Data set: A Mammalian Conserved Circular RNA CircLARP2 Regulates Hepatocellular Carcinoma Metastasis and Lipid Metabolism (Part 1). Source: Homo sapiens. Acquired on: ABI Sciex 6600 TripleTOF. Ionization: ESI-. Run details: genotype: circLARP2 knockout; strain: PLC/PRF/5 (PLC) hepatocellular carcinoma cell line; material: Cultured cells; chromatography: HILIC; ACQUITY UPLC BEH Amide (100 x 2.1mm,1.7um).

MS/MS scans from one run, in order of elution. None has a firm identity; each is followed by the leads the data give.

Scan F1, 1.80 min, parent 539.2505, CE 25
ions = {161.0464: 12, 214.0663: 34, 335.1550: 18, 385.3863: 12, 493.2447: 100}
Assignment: Losses from the precursor: CH2O2 to 493.2447. Formula: undetermined. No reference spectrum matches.

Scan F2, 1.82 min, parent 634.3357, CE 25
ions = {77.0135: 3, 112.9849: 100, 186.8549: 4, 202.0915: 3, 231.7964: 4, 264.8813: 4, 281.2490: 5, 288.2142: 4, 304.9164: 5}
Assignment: Ion formula C28H54NNaO11P-; adduct and structure open. This ion alone may not settle the call.

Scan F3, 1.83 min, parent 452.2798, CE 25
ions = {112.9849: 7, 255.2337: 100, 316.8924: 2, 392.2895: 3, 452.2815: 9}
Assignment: Tentatively the lipid LPE 16:0 (C21H44NO7P, [M-H]-).
Peak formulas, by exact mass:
- 255.2337: C16H31O2-
- 452.2815: C21H43NO7P- (precursor)
